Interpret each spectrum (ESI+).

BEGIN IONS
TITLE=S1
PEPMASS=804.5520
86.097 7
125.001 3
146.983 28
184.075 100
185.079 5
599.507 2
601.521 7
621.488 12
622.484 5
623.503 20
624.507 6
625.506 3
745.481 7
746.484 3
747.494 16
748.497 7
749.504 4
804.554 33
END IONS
Best ion formula, uncertain: C46H79NO8P+. A better scan would help confirm this. Elutes at 673 s.
Assigned peaks: 86.097: C5H12N+ | 146.983: C4H4O4P+ | 745.481: C43H70O8P+ loss of C3H9N | 747.494: C43H72O8P+ loss of C3H7N | 804.554: precursor

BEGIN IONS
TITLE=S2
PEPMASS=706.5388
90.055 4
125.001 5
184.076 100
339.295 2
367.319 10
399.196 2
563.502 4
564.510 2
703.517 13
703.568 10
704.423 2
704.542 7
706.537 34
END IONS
Likely the lipid PC 30:0 (C38H76NO8P, [M+H]+). Elutes at 671 s.
Assigned peaks: 125.001: C2H6O4P+ | 706.537: precursor

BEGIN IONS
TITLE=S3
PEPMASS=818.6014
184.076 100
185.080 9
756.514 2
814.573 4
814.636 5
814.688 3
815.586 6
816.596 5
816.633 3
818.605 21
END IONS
Likely the lipid PC 36:2;O2 (C44H84NO10P, [M+H]+). Elutes at 676 s.

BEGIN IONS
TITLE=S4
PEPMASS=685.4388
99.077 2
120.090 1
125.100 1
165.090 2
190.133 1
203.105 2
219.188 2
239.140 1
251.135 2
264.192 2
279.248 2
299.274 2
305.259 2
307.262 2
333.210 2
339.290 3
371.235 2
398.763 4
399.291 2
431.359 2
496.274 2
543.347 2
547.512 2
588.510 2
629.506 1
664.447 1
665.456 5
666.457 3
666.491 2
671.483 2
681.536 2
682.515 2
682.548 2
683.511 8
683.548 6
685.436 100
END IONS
The ion is C42H63NaO4P+. Another ion of the same compound would help confirm this. Elutes at 674 s.

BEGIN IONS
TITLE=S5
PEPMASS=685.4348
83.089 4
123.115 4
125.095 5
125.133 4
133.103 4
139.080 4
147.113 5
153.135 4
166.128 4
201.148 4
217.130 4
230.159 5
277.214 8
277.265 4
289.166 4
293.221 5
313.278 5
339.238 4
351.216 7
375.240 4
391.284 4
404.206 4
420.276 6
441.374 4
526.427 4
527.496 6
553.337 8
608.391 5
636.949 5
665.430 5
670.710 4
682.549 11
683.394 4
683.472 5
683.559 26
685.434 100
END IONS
Best ion formula, uncertain: C42H63NaO4P+. Another ion of the same compound would help confirm this. Elutes at 643 s.

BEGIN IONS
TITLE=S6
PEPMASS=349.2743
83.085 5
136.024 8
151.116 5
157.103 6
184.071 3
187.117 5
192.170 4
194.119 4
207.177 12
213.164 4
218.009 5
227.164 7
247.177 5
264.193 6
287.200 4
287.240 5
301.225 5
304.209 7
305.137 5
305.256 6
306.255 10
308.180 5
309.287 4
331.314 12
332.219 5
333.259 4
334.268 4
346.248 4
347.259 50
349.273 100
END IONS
Best ion formula, uncertain: C22H37O3+. A better scan would help confirm this. Elutes at 642 s.

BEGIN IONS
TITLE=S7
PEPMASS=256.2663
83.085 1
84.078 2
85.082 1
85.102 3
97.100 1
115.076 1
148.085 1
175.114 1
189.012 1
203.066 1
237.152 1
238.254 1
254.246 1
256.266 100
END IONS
Best ion formula, uncertain: C16H34NO+. A better scan would help confirm this. Elutes at 642 s.

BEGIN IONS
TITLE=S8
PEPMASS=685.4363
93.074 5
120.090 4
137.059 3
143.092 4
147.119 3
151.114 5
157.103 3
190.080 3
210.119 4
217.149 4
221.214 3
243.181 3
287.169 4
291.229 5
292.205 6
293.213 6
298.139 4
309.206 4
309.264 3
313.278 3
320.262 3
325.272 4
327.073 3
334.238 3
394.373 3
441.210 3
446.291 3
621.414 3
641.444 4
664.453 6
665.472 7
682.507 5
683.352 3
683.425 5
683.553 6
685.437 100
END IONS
Best ion formula, uncertain: C42H63NaO4P+. Another ion of the same compound would help confirm this. Elutes at 644 s.

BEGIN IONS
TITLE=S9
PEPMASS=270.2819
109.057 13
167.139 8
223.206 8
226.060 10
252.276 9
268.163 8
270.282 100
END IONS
Best ion formula, uncertain: C17H36NO+. A better scan would help confirm this. Elutes at 668 s.

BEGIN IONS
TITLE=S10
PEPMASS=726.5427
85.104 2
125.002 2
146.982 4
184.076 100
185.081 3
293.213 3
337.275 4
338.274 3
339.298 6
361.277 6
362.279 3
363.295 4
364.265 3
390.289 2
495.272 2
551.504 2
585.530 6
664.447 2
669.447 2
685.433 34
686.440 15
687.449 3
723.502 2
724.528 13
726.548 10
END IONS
Best ion formula, uncertain: C41H77NO7P+. A better scan would help confirm this. Elutes at 649 s.
Assigned peaks: 361.277: C23H37O3+ | 585.530: C39H69O3+ | 726.548: precursor

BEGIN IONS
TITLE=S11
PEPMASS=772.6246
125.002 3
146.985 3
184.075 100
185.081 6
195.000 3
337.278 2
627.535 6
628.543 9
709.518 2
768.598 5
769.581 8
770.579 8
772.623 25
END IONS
Likely the lipid PC O-36:2 (C44H86NO7P, [M+H]+). Elutes at 652 s.
Assigned peaks: 628.543: C37H75NO4P+ | 772.623: precursor

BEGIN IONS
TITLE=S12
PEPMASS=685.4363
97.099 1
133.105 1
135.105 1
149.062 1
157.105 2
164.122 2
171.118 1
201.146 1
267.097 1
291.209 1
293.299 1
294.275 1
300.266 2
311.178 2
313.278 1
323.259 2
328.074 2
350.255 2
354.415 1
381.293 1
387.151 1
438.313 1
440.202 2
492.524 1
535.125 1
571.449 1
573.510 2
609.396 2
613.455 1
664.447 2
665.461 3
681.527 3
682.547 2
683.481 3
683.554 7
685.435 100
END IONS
The ion is C42H63NaO4P+. Another ion of the same compound would help confirm this. Elutes at 670 s.

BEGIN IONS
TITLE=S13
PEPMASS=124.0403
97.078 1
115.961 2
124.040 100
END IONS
Best ion formula, uncertain: C6H6NO2+. A better scan would help confirm this. Elutes at 672 s.

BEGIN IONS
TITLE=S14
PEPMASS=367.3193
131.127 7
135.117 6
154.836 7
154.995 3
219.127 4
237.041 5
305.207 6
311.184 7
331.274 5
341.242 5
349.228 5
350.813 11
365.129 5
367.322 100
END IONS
Best ion formula, uncertain: C21H44NaO3+. A better scan would help confirm this. Elutes at 671 s.

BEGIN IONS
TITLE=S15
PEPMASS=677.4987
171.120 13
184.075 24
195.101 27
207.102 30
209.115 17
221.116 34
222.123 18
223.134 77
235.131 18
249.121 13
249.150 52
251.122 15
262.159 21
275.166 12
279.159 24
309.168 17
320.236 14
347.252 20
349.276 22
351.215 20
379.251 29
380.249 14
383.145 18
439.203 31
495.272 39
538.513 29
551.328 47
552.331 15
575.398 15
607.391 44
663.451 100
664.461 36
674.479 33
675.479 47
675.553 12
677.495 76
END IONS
Best ion formula, uncertain: C40H69O8+. Another ion of the same compound would help confirm this. Elutes at 678 s.

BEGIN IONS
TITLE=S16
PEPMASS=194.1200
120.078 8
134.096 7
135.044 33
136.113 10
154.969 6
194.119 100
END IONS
Best ion formula, uncertain: C11H16NO2+. A better scan would help confirm this. Elutes at 677 s.
Assigned peaks: 134.096: C9H12N+ loss of C2H4O2 | 135.044: C8H7O2+ loss of C3H9N | 136.113: C9H14N+ loss of C2H2O2 | 194.119: precursor

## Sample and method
Source: Mus musculus
Acquired on: maXis
Preparation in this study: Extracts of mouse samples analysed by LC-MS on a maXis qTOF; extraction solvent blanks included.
Sample metadata: genotype: Cd8a knockout; model: MUP-uPA
Dataset: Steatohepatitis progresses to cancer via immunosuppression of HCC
